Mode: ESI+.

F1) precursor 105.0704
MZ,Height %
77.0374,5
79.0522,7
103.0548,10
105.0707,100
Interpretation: Ion formula C8H9+; adduct and structure open. This scan alone may not settle the call. Retention 1.3 min.

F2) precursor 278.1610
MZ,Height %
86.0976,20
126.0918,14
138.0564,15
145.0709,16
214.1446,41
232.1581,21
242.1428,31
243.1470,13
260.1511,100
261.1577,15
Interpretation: Ion formula probably C12H24NO6+. Estimated probability 0.83. Retention 1.4 min.
Annotated peaks: 86.0976: C5H12N+; 126.0918: C7H12NO+; 138.0564: C7H8NO2+; 214.1446: C11H20NO3+; 260.1511: C12H22NO5+

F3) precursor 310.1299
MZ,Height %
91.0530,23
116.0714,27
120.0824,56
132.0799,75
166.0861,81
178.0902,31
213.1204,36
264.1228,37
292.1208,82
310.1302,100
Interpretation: Ion formula probably C15H20NO6+. Retention 1.4 min.

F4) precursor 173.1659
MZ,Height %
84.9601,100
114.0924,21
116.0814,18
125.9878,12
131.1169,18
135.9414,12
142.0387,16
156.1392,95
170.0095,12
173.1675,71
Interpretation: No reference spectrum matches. No confident formula. Precursor loses NH3 to 156.1392, C3H9N to 114.0924. Low-mass fragments fit 156.1392 C9H18NO+, 114.0924 C6H12NO+. Retention 1.5 min.

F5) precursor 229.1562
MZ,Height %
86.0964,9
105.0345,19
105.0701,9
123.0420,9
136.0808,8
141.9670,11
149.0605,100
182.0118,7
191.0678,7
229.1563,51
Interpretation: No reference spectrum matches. No confident formula. Low-mass fragments fit 105.0701 C8H9+, 86.0964 C5H12N+. Retention 1.5 min.

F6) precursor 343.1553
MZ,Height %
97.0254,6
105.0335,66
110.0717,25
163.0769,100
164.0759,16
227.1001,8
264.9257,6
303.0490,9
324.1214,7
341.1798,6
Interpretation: [M+H]+ of C20H22O5; probably Di(propylene glycol) dibenzoate, CC(COCC(C)OC(=O)c1ccccc1)OC(=O)c1ccccc1 or a near isomer. Estimated probability 0.75. Retention 1.5 min.
Possible structures for C20H22O5 [M+H]+ (probability): Di(propylene glycol) dibenzoate, CC(COCC(C)OC(=O)c1ccccc1)OC(=O)c1ccccc1: 43%; 2-(2-benzoyloxypropoxy)propyl benzoate, CC(COC(=O)c1ccccc1)OCC(C)OC(=O)c1ccccc1: 25%; 3-(3-benzoyloxypropoxy)propyl benzoate, O=C(OCCCOCCCOC(=O)c1ccccc1)c1ccccc1: 7%; something else: 25%
Annotated peaks: 105.0335: C7H5O+; 163.0769: C10H11O2+

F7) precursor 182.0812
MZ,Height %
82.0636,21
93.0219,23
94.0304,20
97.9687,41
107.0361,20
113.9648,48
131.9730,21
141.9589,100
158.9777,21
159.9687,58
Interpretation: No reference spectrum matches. No confident formula. Retention 1.6 min.

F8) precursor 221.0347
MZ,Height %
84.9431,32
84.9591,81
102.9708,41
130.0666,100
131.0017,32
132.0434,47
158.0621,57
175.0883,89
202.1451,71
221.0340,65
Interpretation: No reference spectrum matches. No confident formula. Retention 1.6 min.

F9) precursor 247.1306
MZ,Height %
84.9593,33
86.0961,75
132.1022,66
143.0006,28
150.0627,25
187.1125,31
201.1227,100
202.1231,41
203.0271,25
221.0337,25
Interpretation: Ion formula probably C10H19N2O5+. This scan alone may not settle the call. Much of the strong signal is not assigned to this ion. Retention 1.6 min.

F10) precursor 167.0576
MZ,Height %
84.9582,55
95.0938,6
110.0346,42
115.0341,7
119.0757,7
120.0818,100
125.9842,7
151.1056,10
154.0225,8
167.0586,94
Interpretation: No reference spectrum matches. No confident formula. Low-mass fragments fit 110.0346 C4H4N3O+. Retention 1.6 min.

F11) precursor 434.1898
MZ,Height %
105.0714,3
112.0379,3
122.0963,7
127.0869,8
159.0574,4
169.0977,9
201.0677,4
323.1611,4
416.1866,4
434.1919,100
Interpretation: Ion formula probably C17H32N5O4S2+. This scan alone may not settle the call. Estimated probability 0.73. Retention 1.6 min.
Annotated peaks: 122.0963: C8H12N+; 127.0869: C6H11N2O+; 169.0977: C8H13N2O2+; 201.0677: C11H9N2O2+; 434.1919: precursor

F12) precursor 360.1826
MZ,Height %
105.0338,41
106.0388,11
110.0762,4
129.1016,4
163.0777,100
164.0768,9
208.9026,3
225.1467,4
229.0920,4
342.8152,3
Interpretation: Ion formula C20H26NO5+; adduct and structure open. This scan alone may not settle the call. Much of the strong signal is not assigned to this ion. Retention 1.7 min.

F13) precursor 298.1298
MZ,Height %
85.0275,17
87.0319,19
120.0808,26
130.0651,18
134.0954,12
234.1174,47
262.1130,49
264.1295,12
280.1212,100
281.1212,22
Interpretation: Ion formula C14H20NO6+; adduct and structure open. Retention 1.7 min.

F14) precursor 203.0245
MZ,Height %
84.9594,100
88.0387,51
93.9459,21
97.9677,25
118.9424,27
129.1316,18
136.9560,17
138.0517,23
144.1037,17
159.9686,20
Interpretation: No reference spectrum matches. No confident formula. Retention 1.7 min.

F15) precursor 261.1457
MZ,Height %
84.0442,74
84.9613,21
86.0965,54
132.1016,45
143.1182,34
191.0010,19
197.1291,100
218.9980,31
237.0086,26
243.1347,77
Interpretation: Likely formula C11H20N2O5 ([M+H]+, ion C11H21N2O5+). Likely class: Carboxylic acids and derivatives. Estimated probability 0.76. Retention 1.7 min.
Possible structures for C11H20N2O5 [M+H]+ (probability): glutamylisoleucine, CCC(C)C(NC(=O)C(N)CCC(=O)O)C(=O)O: 14%; Glu-Leu, CC(C)CC(NC(=O)C(N)CCC(=O)O)C(=O)O: 7%; gamma-Glu-Ile, CCC(C)C(NC(=O)CCC(N)C(=O)O)C(=O)O: 5%; something else: 74%
Annotated peaks: 84.0442: C4H6NO+; 86.0965: C5H12N+; 132.1016: C6H14NO2+; 143.1182: C7H15N2O+; 197.1291: C10H17N2O2+; 243.1347: C11H19N2O4+

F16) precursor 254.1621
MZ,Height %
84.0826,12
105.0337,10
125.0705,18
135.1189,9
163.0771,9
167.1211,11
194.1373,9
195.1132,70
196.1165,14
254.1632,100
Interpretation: Ion formula probably C11H20N5O2+. This scan alone may not settle the call. Estimated probability 0.69. Retention 1.8 min.
Possible structures for C11H19N5O2 [M+H]+ (probability): Verpacamide A, NC(N)=NCCCC1NC(=O)C2CCCN2C1=O: 24%; something else: 76%
Annotated peaks: 105.0337: C7H5O+; 195.1132: C10H15N2O2+; 254.1632: precursor

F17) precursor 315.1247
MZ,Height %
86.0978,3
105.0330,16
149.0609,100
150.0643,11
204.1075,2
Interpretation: Tentatively Diethylene glycol dibenzoate, O=C(OCCOCCOC(=O)c1ccccc1)c1ccccc1 or a related isomer (C18H18O5, [M+H]+). This scan alone may not settle the call. Estimated probability 0.69. Retention 1.8 min.
Possible structures for C18H18O5 [M+H]+ (probability): Diethylene glycol dibenzoate, O=C(OCCOCCOC(=O)c1ccccc1)c1ccccc1: 39%; 2-[2-(2-benzoyloxyethoxy)ethyl]benzoic acid, O=C(OCCOCCc1ccccc1C(=O)O)c1ccccc1: 3%; something else: 58%
Annotated peaks: 105.0330: C7H5O+; 149.0609: C9H9O2+

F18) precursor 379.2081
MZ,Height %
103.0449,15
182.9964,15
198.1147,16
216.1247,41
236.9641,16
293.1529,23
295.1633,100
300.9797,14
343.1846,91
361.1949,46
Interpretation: Ion formula probably C16H31N2O8+. This scan alone may not settle the call. Retention 1.8 min.

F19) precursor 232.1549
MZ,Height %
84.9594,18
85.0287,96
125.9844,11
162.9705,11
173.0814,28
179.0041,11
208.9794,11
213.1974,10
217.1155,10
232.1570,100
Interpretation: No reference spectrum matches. No confident formula. Precursor loses C3H9N to 173.0814. Low-mass fragments fit 85.0287 C4H5O2+. Retention 1.8 min.

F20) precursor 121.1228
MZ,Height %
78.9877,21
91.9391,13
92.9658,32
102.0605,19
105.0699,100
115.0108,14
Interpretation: Ion formula probably C6H17O2+. This ion alone may not settle the call. Much of the strong signal is not assigned to this ion. Retention 1.9 min.

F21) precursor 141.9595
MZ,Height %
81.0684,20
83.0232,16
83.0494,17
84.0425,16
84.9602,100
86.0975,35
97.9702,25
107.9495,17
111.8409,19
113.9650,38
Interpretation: Ion formula probably C4NO3S+. This ion alone may not settle the call. Much of the strong signal is not assigned to this ion. Retention 1.9 min.

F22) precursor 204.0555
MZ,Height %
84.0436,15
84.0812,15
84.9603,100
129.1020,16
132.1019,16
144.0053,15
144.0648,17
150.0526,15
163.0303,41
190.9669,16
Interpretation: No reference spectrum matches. No confident formula. Low-mass fragments fit 84.0812 C5H10N+. Possible markers: 84.0812 (lysine or pipecolate immonium). Retention 1.9 min.

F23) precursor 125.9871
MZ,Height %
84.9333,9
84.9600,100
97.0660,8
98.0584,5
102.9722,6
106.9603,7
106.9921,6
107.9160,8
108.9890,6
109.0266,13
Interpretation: Reads as inorganic or metal-containing ion. This scan alone may not settle the call. Estimated probability 0.69. Retention 1.9 min.

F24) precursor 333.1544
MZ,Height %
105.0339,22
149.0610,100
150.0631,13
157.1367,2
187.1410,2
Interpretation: Likely Diethylene glycol dibenzoate, O=C(OCCOCCOC(=O)c1ccccc1)c1ccccc1 (C18H18O5, [M+NH4]+). Likely class: Benzene and substituted derivatives. The selected precursor is its M+1 isotope peak. Estimated probability 0.88. Retention 1.9 min.

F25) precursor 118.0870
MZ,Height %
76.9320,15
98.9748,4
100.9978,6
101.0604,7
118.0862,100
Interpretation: Ion formula C5H12NO2+; adduct and structure open. Retention 1.9 min.

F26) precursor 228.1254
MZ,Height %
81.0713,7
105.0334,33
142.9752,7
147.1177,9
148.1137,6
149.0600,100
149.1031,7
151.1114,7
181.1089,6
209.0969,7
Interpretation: [M+NH4]+ of C11H14O4; best candidate, uncertain: 2-(2-Hydroxyethoxy)ethyl benzoate, O=C(OCCOCCO)c1ccccc1. This scan alone may not settle the call. Estimated probability 0.62. Retention 1.9 min.
Possible structures for C11H14O4 [M+NH4]+ (probability): 2-(2-Hydroxyethoxy)ethyl benzoate, O=C(OCCOCCO)c1ccccc1: 62%; something else: 38%
Annotated peaks: 105.0334: C7H5O+; 149.0600: C9H9O2+; 151.1114: C10H15O+

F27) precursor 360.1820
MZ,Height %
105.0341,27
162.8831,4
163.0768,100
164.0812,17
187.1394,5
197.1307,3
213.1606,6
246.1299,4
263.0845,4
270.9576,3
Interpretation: Ion formula C20H26NO5+; adduct and structure open. This scan alone may not settle the call. Estimated probability 0.96. Retention 2.0 min.
Annotated peaks: 105.0341: C7H5O+; 163.0768: C10H11O2+

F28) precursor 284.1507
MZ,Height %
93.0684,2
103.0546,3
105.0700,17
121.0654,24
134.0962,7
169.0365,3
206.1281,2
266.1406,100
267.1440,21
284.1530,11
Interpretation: Likely formula C14H21NO5 ([M+H]+, ion C14H22NO5+). Estimated probability 0.88. Retention 2.0 min.
Annotated peaks: 105.0700: C8H9+; 121.0654: C8H9O+; 134.0962: C9H12N+; 266.1406: C14H20NO4+; 284.1530: precursor

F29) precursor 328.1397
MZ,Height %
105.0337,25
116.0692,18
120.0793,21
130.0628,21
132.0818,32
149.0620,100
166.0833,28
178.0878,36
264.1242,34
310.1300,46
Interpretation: Ion formula probably C15H22NO7+. Estimated probability 0.74. Retention 2.1 min.
Annotated peaks: 105.0337: C7H5O+; 132.0818: C9H10N+; 178.0878: C10H12NO2+; 264.1242: C14H18NO4+; 310.1300: C15H20NO6+

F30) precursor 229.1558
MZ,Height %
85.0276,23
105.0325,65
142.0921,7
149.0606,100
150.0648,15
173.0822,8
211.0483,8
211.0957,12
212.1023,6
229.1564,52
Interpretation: Ion formula probably C11H21N2O3+. This spectrum alone may not be enough to confirm it. Retention 2.1 min.

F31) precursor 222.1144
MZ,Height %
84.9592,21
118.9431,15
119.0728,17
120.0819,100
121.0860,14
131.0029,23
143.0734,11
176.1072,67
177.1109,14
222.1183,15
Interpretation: Likely formula C12H15NO3 ([M+H]+, ion C12H16NO3+). Estimated probability 0.83. Retention 2.1 min.
Annotated peaks: 119.0728: C8H9N+•; 120.0819: C8H10N+; 143.0734: C10H9N+•; 176.1072: C11H14NO+

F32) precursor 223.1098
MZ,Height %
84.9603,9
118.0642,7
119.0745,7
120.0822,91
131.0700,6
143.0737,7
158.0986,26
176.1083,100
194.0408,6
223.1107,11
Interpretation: Likely formula C11H14N2O3 ([M+H]+, ion C11H15N2O3+). Retention 2.2 min.

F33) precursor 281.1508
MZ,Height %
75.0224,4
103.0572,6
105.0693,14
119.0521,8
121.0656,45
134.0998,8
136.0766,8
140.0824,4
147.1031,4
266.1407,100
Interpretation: Ion formula C14H21N2O4+; adduct and structure open. This scan alone may not settle the call. Retention 2.2 min.

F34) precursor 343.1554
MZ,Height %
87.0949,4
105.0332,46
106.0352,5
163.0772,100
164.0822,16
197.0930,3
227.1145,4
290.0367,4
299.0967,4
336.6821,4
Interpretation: Ion formula C20H23O5+; adduct and structure open. This scan alone may not settle the call. Much of the strong signal is not assigned to this ion. Retention 2.2 min.

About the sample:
Sample origin: Homo sapiens
Mass spectrometer: maXis
Study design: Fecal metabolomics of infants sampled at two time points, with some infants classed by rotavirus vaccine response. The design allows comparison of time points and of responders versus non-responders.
Run details: material: stool; recent antibiotic use: Never; clinical group: rotavirus vaccine non-responder; extract: ethanol extraction
Project: CMI - UVA Fecal Metabolomics 10.11.2018
